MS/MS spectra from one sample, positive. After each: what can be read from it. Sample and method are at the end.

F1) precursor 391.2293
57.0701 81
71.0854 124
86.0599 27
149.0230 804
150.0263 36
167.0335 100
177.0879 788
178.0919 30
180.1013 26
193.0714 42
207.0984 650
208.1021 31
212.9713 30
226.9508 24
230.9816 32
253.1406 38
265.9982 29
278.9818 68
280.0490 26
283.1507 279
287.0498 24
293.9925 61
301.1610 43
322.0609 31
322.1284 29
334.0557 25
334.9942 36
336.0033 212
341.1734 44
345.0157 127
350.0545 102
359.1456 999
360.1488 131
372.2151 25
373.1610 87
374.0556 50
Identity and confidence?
Ion formula probably C15H31N6O6+. Likely class: Organonitrogen compounds. Retention 4.4 min.
Annotated peaks: 57.0701 C4H9+; 71.0854 C5H11+; 149.0230 C8H5O3+; 167.0335 C8H7O4+; 177.0879 C7H9N6+; 193.0714 C8H9N4O2+; 207.0984 C8H11N6O+; 301.1610 C11H21N6O4+

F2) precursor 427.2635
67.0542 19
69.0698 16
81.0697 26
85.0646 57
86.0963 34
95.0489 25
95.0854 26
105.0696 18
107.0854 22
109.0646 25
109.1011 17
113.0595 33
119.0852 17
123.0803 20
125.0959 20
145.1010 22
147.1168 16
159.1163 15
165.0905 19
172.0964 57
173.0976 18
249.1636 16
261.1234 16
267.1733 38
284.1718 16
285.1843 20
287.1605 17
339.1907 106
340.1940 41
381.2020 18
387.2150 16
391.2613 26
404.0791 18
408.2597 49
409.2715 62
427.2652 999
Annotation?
Low-mass fragments fit 172.0964 C8H14NO3+, 159.1163 C12H15+, 147.1168 C11H15+, 145.1010 C11H13+, 125.0959 C8H13O+, 123.0803 C8H11O+, 119.0852 C9H11+, 113.0595 C6H9O2+, 109.1011 C8H13+, 109.0646 C7H9O+, 107.0854 C8H11+, 105.0696 C8H9+, 95.0854 C7H11+, 95.0489 C6H7O+, 86.0963 C5H12N+, 85.0646 C5H9O+, 81.0697 C6H9+, 69.0698 C5H9+, 67.0542 C5H7+. Formula: undetermined. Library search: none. Retention 4.4 min.

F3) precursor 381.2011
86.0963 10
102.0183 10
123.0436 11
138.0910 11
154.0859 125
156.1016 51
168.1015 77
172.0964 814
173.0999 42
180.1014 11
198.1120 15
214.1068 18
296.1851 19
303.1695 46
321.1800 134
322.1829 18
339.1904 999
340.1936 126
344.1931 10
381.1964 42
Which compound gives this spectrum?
Ion formula probably C19H29N2O6+. Retention 4.4 min.
Annotated peaks: 154.0859 C8H12NO2+; 156.1016 C8H14NO2+; 168.1015 C9H14NO2+; 172.0964 C8H14NO3+; 303.1695 C17H23N2O3+; 321.1800 C17H25N2O4+; 339.1904 C17H27N2O5+

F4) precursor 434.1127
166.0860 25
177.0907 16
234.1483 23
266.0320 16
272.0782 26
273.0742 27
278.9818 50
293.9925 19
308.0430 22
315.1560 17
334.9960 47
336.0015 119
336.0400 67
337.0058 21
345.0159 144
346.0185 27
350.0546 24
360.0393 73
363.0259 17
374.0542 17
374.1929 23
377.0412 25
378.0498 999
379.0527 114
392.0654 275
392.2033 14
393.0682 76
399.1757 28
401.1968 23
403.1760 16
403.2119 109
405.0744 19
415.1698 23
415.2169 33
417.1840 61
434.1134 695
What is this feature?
Losses from the precursor: C3H6 to 392.0654, C4H8 to 378.0498. Formula candidates: C17H26NO8P2+ 0.17. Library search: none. Retention 4.4 min.

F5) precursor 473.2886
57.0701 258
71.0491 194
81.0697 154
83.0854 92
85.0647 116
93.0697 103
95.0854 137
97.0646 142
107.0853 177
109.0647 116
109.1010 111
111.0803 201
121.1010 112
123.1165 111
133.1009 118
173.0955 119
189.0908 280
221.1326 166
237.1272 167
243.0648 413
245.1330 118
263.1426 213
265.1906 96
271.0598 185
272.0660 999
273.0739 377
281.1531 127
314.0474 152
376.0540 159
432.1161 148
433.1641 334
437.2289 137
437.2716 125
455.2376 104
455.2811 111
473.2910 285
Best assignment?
Composition C28H41O6+; not identified further. A better scan would help confirm this. Retention 4.4 min.
Annotated peaks: 57.0701 C4H9+; 71.0491 C4H7O+; 81.0697 C6H9+; 83.0854 C6H11+; 85.0647 C5H9O+; 93.0697 C7H9+; 95.0854 C7H11+; 97.0646 C6H9O+; 107.0853 C8H11+; 109.0647 C7H9O+; 109.1010 C8H13+; 111.0803 C7H11O+; 121.1010 C9H13+; 123.1165 C9H15+; 133.1009 C10H13+; 173.0955 C12H13O+; 189.0908 C12H13O2+; 221.1326 C17H17+; 237.1272 C17H17O+; 243.0648 C14H11O4+; 281.1531 C19H21O2+; 473.2910 C28H41O6+ (precursor)

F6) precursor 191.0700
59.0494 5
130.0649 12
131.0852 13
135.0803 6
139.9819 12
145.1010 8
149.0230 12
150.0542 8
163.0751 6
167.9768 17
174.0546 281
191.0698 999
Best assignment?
Composition C11H11O3+; not identified further. A better scan would help confirm this. Retention 4.4 min.

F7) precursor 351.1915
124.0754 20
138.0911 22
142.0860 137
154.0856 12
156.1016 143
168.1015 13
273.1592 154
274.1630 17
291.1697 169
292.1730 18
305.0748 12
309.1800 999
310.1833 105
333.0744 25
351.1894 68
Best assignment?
Losses from the precursor: C2H2O to 309.1800, C2H4O2 to 291.1697. Low-mass fragments fit 156.1016 C8H14NO2+, 142.0860 C7H12NO2+. Formula candidates: C18H27N2O5+ 0.22. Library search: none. Retention 4.4 min.

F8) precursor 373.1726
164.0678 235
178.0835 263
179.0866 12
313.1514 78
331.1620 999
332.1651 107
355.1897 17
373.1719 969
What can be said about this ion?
Ion formula probably C18H26N2NaO5+. Retention 4.4 min.
Structure candidates for C18H26N2O5 [M+Na]+, most likely first: COC(=O)C(Cc1ccc(O)cc1)NC(=O)C(CC(C)C)NC(C)=O: 0.06; COc1ccc(N(CCC(=O)NCC2CCCO2)C(C)=O)c(OC)c1: 0.05; COc1ccc(N(CCNC(=O)C2CCOCC2)C(C)=O)c(OC)c1: 0.04; not listed: 0.85
Annotated peaks: 164.0678 C7H11NNaO2+; 178.0835 C8H13NNaO2+; 313.1514 C16H22N2NaO3+; 331.1620 C16H24N2NaO4+; 373.1719 C18H26N2NaO5+ (precursor)

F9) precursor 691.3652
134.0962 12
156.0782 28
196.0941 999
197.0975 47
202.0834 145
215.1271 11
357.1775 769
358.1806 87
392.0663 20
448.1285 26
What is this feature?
Ion formula probably C36H52N4NaO8+. Likely class: Carboxylic acids and derivatives. Retention 4.4 min.
Annotated peaks: 196.0941 C8H15NNaO3+; 202.0834 C10H13NNaO2+

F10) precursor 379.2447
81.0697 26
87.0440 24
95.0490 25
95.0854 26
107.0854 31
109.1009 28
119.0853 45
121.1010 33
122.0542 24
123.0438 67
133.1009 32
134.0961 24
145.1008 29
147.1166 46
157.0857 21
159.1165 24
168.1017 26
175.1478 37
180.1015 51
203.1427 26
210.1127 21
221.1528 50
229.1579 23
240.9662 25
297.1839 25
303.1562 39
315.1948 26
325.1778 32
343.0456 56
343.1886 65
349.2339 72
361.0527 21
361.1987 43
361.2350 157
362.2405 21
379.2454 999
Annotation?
Ion formula probably C20H36NaO5+. Retention 4.5 min.
Structure candidates for C20H36O5 [M+Na]+, most likely first: PGF1alpha (LMFA03010137), CCCCCC(O)C=CC1C(O)CC(O)C1CCCCCCC(=O)O: 0.26; 13,14-dihydro Prostaglandin E1, CCCCCC(O)CCC1C(O)CC(=O)C1CCCCCCC(=O)O: 0.03; not listed: 0.71
Annotated peaks: 81.0697 C6H9+; 87.0440 C4H7O2+; 95.0490 C6H7O+; 95.0854 C7H11+; 107.0854 C8H11+; 109.1009 C8H13+; 119.0853 C9H11+; 121.1010 C9H13+; 123.0438 C7H7O2+; 133.1009 C10H13+; 145.1008 C11H13+; 147.1166 C11H15+; 157.0857 C8H13O3+; 159.1165 C12H15+; 175.1478 C13H19+; 203.1427 C14H19O+; 221.1528 C14H21O2+; 349.2339 C19H34NaO4+; 361.2350 C20H34NaO4+; 379.2454 C20H36NaO5+ (precursor)

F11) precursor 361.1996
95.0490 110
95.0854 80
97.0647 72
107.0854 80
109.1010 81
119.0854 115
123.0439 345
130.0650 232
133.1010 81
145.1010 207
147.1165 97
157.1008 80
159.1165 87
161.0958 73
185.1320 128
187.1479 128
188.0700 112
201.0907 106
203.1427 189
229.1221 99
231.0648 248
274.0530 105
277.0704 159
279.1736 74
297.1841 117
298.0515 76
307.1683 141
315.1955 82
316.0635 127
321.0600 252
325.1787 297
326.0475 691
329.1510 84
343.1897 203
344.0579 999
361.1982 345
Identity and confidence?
Composition C21H29O5+; not identified further. Retention 4.5 min.

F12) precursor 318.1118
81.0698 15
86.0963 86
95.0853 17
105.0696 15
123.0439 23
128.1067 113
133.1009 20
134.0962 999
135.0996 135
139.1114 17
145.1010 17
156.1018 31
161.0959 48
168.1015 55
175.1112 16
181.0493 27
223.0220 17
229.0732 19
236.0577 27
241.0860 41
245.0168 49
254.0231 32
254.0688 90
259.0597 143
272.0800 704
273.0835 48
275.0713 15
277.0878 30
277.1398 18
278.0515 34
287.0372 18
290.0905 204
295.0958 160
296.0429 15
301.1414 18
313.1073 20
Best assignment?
Low-mass fragments fit 134.0962 C9H12N+, 128.1067 C7H14NO+, 86.0963 C5H12N+. Formula: undetermined. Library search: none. Retention 4.5 min.

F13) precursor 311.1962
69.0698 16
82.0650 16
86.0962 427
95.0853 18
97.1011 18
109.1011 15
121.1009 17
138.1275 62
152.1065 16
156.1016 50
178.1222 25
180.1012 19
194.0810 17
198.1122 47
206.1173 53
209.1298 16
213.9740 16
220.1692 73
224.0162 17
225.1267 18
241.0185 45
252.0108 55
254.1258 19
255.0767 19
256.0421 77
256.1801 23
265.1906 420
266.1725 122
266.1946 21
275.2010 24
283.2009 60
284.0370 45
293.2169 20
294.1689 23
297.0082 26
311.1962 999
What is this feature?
Likely formula C16H26N2O4 ([M+H]+, ion C16H27N2O4+). Retention 4.5 min.
Annotated peaks: 86.0962 C5H12N+; 95.0853 C7H11+; 97.1011 C7H13+; 138.1275 C9H16N+; 156.1016 C8H14NO2+; 178.1222 C11H16NO+; 180.1012 C10H14NO2+; 198.1122 C10H16NO3+; 206.1173 C12H16NO2+; 220.1692 C14H22NO+; 265.1906 C15H25N2O2+; 283.2009 C15H27N2O3+; 294.1689 C16H24NO4+; 311.1962 C16H27N2O4+ (precursor)

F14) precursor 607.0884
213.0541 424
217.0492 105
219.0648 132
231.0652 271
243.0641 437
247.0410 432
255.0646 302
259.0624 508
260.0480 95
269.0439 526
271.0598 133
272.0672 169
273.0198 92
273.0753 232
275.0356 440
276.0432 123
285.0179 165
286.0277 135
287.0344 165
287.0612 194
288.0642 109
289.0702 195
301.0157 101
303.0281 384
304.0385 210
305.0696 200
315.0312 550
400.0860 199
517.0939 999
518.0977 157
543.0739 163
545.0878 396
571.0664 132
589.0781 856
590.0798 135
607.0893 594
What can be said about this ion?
Likely formula C30H22O12S ([M+H]+, ion C30H23O12S+). A better scan would help confirm this. Retention 4.5 min.
Annotated peaks: 213.0541 C13H9O3+; 217.0492 C12H9O4+; 219.0648 C12H11O4+; 231.0652 C13H11O4+; 243.0641 C14H11O4+; 247.0410 C13H11O3S+; 255.0646 C15H11O4+; 269.0439 C15H9O5+; 271.0598 C15H11O5+; 272.0672 C15H12O5+•; 273.0753 C15H13O5+; 275.0356 C14H11O4S+; 286.0277 C15H10O4S+•; 289.0702 C15H13O6+; 301.0157 C15H9O5S+; 304.0385 C15H12O5S+•; 315.0312 C16H11O5S+; 517.0939 C28H21O8S+; 543.0739 C29H19O9S+; 545.0878 C29H21O9S+; 571.0664 C30H19O10S+; 589.0781 C30H21O11S+; 607.0893 C30H23O12S+ (precursor)

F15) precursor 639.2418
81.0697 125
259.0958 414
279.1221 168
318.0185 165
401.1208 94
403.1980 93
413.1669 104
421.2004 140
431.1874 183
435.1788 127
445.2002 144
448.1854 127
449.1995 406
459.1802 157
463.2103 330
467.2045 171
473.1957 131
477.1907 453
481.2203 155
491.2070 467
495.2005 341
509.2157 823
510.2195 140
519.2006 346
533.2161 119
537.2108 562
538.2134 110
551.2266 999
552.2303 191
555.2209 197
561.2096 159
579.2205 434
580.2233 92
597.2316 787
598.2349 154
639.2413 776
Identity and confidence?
[M+H]+ of C34H38O12; a weak lead is CC(=O)OC1(C)C(=O)C2=COC3(C=C2C(=C2C(=O)C(C)(OC(C)=O)C(=O)C4=COC5(CCCC(C)O5)CC42)C1=O)CCCC(C)O3 or something close to it. Retention 4.5 min.
Structure candidates for C34H38O12 [M+H]+, most likely first: CC(=O)OC1(C)C(=O)C2=COC3(C=C2C(=C2C(=O)C(C)(OC(C)=O)C(=O)C4=COC5(CCCC(C)O5)CC42)C1=O)CCCC(C)O3: 0.36; Cochliodone H, CC(=O)OC1(C)C(=O)C2=COC(CCCC(C)O)=CC2=C(C2=C3CC4(CCCC(C)O4)OC=C3C(=O)C(C)(OC(C)=O)C2=O)C1=O: 0.05; Cochliodone E, CC(=O)OC1(C)C(=O)C2=COC(CCCC(C)O)=CC2=C(C2=C3C=C(CCCC(C)O)OC=C3C(=O)C(C)(OC(C)=O)C2=O)C1=O: 0.03; not listed: 0.56
Annotated peaks: 81.0697 C6H9+; 259.0958 C15H15O4+; 279.1221 C15H19O5+; 401.1208 C21H21O8+; 421.2004 C26H29O5+; 435.1788 C26H27O6+; 445.2002 C28H29O5+; 448.1854 C27H28O6+•; 459.1802 C28H27O6+; 463.2103 C28H31O6+; 467.2045 C27H31O7+; 473.1957 C29H29O6+; 477.1907 C28H29O7+; 481.2203 C28H33O7+; 491.2070 C29H31O7+; 495.2005 C28H31O8+; 509.2157 C29H33O8+; 519.2006 C30H31O8+; 533.2161 C31H33O8+; 537.2108 C30H33O9+; 551.2266 C31H35O9+; 555.2209 C30H35O10+; 561.2096 C32H33O9+; 579.2205 C32H35O10+; 597.2316 C32H37O11+; 639.2413 C34H39O12+ (precursor)

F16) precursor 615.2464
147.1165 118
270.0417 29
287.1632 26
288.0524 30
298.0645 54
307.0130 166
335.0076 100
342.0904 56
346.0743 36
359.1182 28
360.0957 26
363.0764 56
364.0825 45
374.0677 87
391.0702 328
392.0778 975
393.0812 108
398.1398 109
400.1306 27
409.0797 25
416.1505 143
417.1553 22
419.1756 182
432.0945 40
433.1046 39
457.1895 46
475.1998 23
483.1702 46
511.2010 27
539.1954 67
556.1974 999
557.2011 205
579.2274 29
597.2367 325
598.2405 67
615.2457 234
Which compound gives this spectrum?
Losses from the precursor: H2O to 597.2367. Formula candidates: C30H36FN4O9+ 0.88; C30H39N4O8S+ 0.10. The first would be C30H35FN4O9 as [M+H]+. If C30H36FN4O9+: fragment formulas: 597.2367 C30H34FN4O8+, 556.1974 C29H31FNO9+, 483.1702 C29H24FN2O4+, 457.1895 C28H26FN2O3+, 416.1505 C22H23FNO6+, 398.1398 C22H21FNO5+, 392.0778 C18H15FNO8+, 374.0677 C18H13FNO7+, 364.0825 C17H15FNO7+, 363.0764 C20H12FN2O4+, 147.1165 C11H15+. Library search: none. Retention 4.5 min.

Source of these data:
Organism or sample type: Alternaria
Acquired on: Q Exactive
Preparation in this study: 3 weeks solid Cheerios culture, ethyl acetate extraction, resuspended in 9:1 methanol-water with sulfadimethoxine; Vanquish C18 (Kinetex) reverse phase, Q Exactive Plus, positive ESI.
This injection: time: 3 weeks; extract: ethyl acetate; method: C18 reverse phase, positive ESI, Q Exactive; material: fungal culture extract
Title: Chemical and Genetic Fungal Diversity
